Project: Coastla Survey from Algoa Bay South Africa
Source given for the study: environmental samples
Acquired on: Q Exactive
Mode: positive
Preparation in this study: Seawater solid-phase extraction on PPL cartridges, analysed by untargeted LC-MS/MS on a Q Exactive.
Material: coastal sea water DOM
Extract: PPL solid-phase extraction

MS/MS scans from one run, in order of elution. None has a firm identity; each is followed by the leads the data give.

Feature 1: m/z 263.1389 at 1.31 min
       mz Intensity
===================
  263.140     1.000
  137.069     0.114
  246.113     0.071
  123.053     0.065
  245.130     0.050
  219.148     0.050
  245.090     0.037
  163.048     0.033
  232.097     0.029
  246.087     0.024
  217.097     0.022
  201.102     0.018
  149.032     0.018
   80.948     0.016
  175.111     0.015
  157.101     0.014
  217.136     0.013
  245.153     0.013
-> Tentative composition C14H19N2O3+.

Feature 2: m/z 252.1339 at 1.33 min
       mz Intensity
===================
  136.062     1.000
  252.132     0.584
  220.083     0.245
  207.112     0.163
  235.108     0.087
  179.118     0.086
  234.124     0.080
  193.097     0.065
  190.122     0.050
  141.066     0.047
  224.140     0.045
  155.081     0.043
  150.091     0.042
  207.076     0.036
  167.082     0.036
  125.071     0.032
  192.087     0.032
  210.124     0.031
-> Precursor loses CH3NO to 207.112. No confident formula. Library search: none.

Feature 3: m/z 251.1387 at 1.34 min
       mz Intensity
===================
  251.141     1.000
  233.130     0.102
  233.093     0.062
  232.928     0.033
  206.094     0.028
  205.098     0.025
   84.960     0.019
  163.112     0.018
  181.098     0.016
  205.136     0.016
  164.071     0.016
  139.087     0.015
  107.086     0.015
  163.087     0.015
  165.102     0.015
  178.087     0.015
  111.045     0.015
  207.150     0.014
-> Tentative composition C13H19N2O3+.
Peak assignments: 107.086 C8H11+ (C5H8N2O3 lost) | 111.045 C6H7O2+ (C7H12N2O lost) | 139.087 C7H11N2O+ (C6H8O2 lost) | 163.087 C9H11N2O+ (C4H8O2 lost) | 163.112 C11H15O+ (C2H4N2O2 lost) | 164.071 C9H10NO2+ (C4H9NO lost) | 165.102 C9H13N2O+ (C4H6O2 lost) | 178.087 C10H12NO2+ (C3H7NO lost) | 181.098 C9H13N2O2+ (C4H6O lost) | 205.098 C11H13N2O2+ (C2H6O lost) | 206.094 C12H14O3+• | 207.150 C12H19N2O+ (CO2 lost) | 233.130 C13H17N2O2+ (H2O lost) | 251.141 precursor

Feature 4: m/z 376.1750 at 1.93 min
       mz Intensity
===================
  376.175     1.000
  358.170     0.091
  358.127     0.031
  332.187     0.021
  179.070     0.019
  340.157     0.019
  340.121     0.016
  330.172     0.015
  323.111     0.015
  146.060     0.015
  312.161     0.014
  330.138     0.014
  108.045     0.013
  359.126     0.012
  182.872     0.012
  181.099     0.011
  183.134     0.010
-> Likely formula C20H25NO6 ([M+H]+, ion C20H26NO6+).

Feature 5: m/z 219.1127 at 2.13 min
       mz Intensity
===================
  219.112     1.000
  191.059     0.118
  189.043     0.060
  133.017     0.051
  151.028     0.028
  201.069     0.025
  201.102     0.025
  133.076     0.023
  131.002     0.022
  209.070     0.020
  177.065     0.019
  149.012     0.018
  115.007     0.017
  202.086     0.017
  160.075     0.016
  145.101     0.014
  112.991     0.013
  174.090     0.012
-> Tentative composition C12H15N2O2+.

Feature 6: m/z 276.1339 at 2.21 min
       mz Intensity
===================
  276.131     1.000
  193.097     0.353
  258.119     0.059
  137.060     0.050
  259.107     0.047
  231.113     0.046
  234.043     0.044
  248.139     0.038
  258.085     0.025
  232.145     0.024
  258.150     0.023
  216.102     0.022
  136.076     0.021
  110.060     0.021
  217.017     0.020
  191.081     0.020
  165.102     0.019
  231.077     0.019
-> Precursor loses NH3 to 259.107, CO to 248.139, CH3NO to 231.113. Formula candidates: C14H18N3O3+ (score 0.91, explains 58%). If right, neutral C14H17N3O3, [M+H]+. Assuming C14H18N3O3+: peaks explained: 232.145 C13H18N3O+, 231.113 C13H15N2O2+, 231.077 C12H11N2O3+, 216.102 C13H14NO2+, 193.097 C10H13N2O2+, 191.081 C10H11N2O2+, 165.102 C9H13N2O+, 137.060 C8H9O2+, 136.076 C8H10NO+, 110.060 C6H8NO+. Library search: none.

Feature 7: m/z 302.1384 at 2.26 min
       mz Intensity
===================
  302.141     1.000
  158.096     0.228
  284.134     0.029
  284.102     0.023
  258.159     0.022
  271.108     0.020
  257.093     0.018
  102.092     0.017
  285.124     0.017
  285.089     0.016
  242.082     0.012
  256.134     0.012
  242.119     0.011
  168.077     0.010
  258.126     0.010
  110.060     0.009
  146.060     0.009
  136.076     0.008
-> Formula candidates: C17H20NO4+ (score 0.93, explains 41%). If right, neutral C17H19NO4, [M+H]+. Assuming C17H20NO4+: assigned ions: 256.134 C16H18NO2+, 242.119 C15H16NO2+, 242.082 C14H12NO3+, 158.096 C11H12N+, 146.060 C9H8NO+, 110.060 C6H8NO+, 102.092 C5H12NO+. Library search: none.

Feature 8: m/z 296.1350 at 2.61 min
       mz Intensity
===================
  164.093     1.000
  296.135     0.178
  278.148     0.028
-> Likely formula C12H17N5O4 ([M+H]+, ion C12H18N5O4+).
Structure candidates for C12H17N5O4 [M+H]+, most likely first: N6,N6-Dimethyladenosine, CN(C)c1ncnc2c1ncn2C1OC(CO)C(O)C1O 0.43 | n6-ethyladenosine, CCNc1ncnc2c1ncn2C1OC(CO)C(O)C1O 0.06 | other 0.51
Peak assignments: 164.093 C7H10N5+ (C5H8O4 lost) | 296.135 precursor
